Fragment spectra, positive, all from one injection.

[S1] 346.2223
74.0968	66	C4H12N+
88.1122	100	C5H14N+
233.8891	56
278.2770	57
Identity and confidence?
Best ion formula, uncertain: C17H32NO6+. Retention 6.0 min. Energy setting: 30.
Structure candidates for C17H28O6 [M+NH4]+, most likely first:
CCCCCCCCCCC(C(=O)O)C1(C(=O)O)CCC(=O)O1 0.26
not listed 0.74

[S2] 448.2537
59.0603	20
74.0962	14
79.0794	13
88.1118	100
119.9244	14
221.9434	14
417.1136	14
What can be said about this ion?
Small ions: 88.1118 C5H14N+, 74.0962 C4H12N+, 59.0603 C2H7N2+. No confident formula. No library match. The spectrum may be mixed. Retention 6.1 min. Energy setting: 30.

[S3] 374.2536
59.0602	42
74.0965	75	C4H12N+
88.1119	100	C5H14N+
102.1276	43	C6H16N+
Best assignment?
Best ion formula, uncertain: C19H36NO6+. A better scan would help confirm this. The spectrum may be mixed. Retention 6.0 min. Energy setting: 30.

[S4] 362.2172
57.0335	20	C3H5O+
59.0603	25
71.0489	19	C4H7O+
74.0964	38
88.1119	54
97.0646	82	C6H9O+
99.0439	100	C5H7O2+
101.0594	48	C5H9O2+
104.9920	26
111.0803	35	C7H11O+
113.0593	58	C6H9O2+
115.0751	39	C6H11O2+
123.0802	37	C8H11O+
131.0702	21	C6H11O3+
Annotation?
Best ion formula, uncertain: C17H32NO7+. Retention 6.0 min. Energy setting: 30.

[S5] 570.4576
88.1119	31
89.0597	74	C4H9O2+
133.0862	100	C6H13O3+
177.1123	36	C8H17O4+
193.7883	23
What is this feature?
Ion formula C29H64NO9+; adduct and structure open. A better scan would help confirm this. Retention 6.0 min. Energy setting: 30.

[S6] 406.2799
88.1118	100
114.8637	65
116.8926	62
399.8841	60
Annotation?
Best ion formula, uncertain: C20H40NO7+. A better scan would help confirm this. Much of the strong signal is not assigned to this ion. The spectrum may be mixed. Retention 6.0 min. Energy setting: 30.

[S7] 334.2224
66.9158	28
97.0646	100	C6H9O+
99.0446	30	C5H7O2+
101.0597	43	C5H9O2+
113.0596	63	C6H9O2+
115.0749	39	C6H11O2+
123.0797	36	C8H11O+
Best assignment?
Likely formula C16H28O6 ([M+NH4]+, ion C16H32NO6+). The spectrum may be mixed. Retention 6.0 min. Energy setting: 30.

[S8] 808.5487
86.0964	6	C5H12N+
166.1594	6	C11H20N+
184.0731	100	C5H15NO4P+
185.0762	4
625.4784	11	C33H70O8P+
770.4985	9
Identity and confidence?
Best ion formula, uncertain: C45H79NO9P+. Retention 6.0 min. Energy setting: 30.

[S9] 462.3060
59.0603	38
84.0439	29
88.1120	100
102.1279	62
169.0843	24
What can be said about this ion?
Small ions: 102.1279 C6H16N+, 88.1120 C5H14N+, 84.0439 C4H6NO+, 59.0603 C2H7N2+. Possible markers: 84.0439 (glutamate or glutamine fragment). No confident formula. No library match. The spectrum may be mixed. Retention 6.0 min. Energy setting: 30.

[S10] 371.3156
88.1120	49
111.0440	57	C6H7O2+
129.0550	100	C6H9O3+
258.9347	27
What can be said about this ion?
Best ion formula, uncertain: C22H43O4+. The spectrum may be mixed. Retention 6.0 min. Energy setting: 30.

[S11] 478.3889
59.0601	19
88.1119	100	C5H14N+
92.9257	8
99.0438	11	C5H7O2+
154.9235	9
195.1059	9
195.8954	11
227.1058	8	C15H15O2+
233.2916	10
241.0428	8
449.4185	10
What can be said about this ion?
Ion formula C29H52NO4+; adduct and structure open. A better scan would help confirm this. The spectrum may be mixed. Retention 6.1 min. Energy setting: 30.

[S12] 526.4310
59.9417	20
89.0595	52
133.0858	100
177.1139	26
327.2017	46	C14H31O8+
Which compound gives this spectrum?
Best ion formula, uncertain: C27H60NO8+. Retention 6.0 min. Energy setting: 30.

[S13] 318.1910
97.0649	62	C6H9O+
99.0436	100	C5H7O2+
101.0596	79	C5H9O2+
115.0749	51	C6H11O2+
157.0869	56
Annotation?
Ion formula C15H28NO6+; adduct and structure open. A better scan would help confirm this. Retention 6.0 min. Energy setting: 30.

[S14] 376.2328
59.0603	72
88.1123	100	C5H14N+
99.0438	51	C5H7O2+
123.0805	60	C8H11O+
131.0703	53	C6H11O3+
310.6683	41
Best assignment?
Best ion formula, uncertain: C18H34NO7+. A better scan would help confirm this. Retention 6.1 min. Energy setting: 30.

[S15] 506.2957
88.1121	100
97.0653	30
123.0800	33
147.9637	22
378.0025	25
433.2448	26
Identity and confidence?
Small ions: 123.0800 C8H11O+, 88.1121 C5H14N+. No confident formula. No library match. The spectrum may be mixed. Retention 6.0 min. Energy setting: 30.

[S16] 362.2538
88.1118	80	C5H14N+
97.0649	68	C6H9O+
99.0444	100	C5H7O2+
101.0594	53	C5H9O2+
113.0591	70	C6H9O2+
123.0800	69	C8H11O+
167.8254	54
181.8888	54
What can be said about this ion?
Best ion formula, uncertain: C18H36NO6+. The spectrum may be mixed. Retention 6.0 min. Energy setting: 30.

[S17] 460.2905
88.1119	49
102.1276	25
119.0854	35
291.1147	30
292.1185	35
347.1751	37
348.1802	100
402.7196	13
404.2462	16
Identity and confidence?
Small ions: 119.0854 C9H11+, 102.1276 C6H16N+, 88.1119 C5H14N+. No confident formula. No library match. The spectrum may be mixed. Retention 6.0 min. Energy setting: 30.

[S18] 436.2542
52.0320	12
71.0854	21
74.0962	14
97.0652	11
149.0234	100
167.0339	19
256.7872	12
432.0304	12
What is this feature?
Small ions: 74.0962 C4H12N+, 71.0854 C5H11+. No confident formula. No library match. The spectrum may be mixed. Retention 6.0 min. Energy setting: 30.

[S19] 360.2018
60.0808	39	C3H10N+
88.1121	100	C5H14N+
96.9127	29
122.0972	25
Annotation?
Best ion formula, uncertain: C17H30NO7+. Another ion of the same compound would help confirm this. The spectrum may be mixed. Retention 6.0 min. Energy setting: 30.

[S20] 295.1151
78.0454	31	C6H6+•
104.8583	28
123.0802	31	C8H11O+
295.1165	100	C13H20NaO6+ precursor
What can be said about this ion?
Likely formula C13H20O6 ([M+Na]+, ion C13H20NaO6+). Another ion of the same compound would help confirm this. The spectrum may be mixed. Retention 6.1 min. Energy setting: 30.

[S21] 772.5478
133.1011	5	C10H13+
184.0734	100	C5H15NO4P+
What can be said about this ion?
Likely the lipid PC 34:3;O (C42H78NO9P, [M+H]+). The spectrum may be mixed. Retention 6.0 min. Energy setting: 30.

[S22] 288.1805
77.9621	14
88.0758	40	C4H10NO+
106.0860	100	C4H12NO2+
227.2015	22
Best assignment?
Ion formula C14H26NO5+; adduct and structure open. A better scan would help confirm this. The spectrum may be mixed. Retention 6.0 min. Energy setting: 30.

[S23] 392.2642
57.0699	12	C4H9+
71.0855	15	C5H11+
88.1123	18	C5H14N+
97.0650	6	C6H9O+
113.0606	5
149.0231	100	C8H5O3+
150.0264	40
167.0343	9	C8H7O4+
333.3966	4
Best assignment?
Best ion formula, uncertain: C19H38NO7+. Another ion of the same compound would help confirm this. The spectrum may be mixed. Retention 6.0 min. Energy setting: 30.

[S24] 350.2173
87.9974	62
97.0653	100	C6H9O+
99.0437	94	C5H7O2+
102.0776	66
What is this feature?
Ion formula C16H32NO7+; adduct and structure open. A better scan would help confirm this. Retention 6.0 min. Energy setting: 30.

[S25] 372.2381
55.0666	21
74.0965	21	C4H12N+
82.9571	19
85.0973	18
88.1118	100	C5H14N+
What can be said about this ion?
Best ion formula, uncertain: C19H34NO6+. A better scan would help confirm this. The spectrum may be mixed. Retention 6.0 min. Energy setting: 30.

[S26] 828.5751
184.0732	100	C5H15NO4P+
What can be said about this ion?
Best ion formula, uncertain: C45H83NO10P+. Retention 6.0 min. Energy setting: 30.

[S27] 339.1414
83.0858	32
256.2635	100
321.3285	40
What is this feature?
Ion formula C15H24NaO7+; adduct and structure open. Another ion of the same compound would help confirm this. The spectrum may be mixed. Retention 6.0 min. Energy setting: 30.

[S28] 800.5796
184.0732	100	C5H15NO4P+
Identity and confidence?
Best ion formula, uncertain: C44H83NO9P+. The spectrum may be mixed. Retention 6.0 min. Energy setting: 30.

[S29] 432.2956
88.1116	100	C5H14N+
89.9395	13
119.0849	15	C9H11+
Which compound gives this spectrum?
Best ion formula, uncertain: C22H42NO7+. A better scan would help confirm this. The spectrum may be mixed. Retention 6.0 min. Energy setting: 30.

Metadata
Source: Caenorhabditis elegans
Mass spectrometer: Thermo Orbitrap ID-X Tribrid
Method: positive mode lipidomics, C18
Genotype: osm-8(dr170) mutant
Medium: NGM plates with OP50, 51 mM NaCl
Material: whole worms (day 1 adults)
Time: day 1 adult
Sample: sample source: C.Elegans tissue
Title: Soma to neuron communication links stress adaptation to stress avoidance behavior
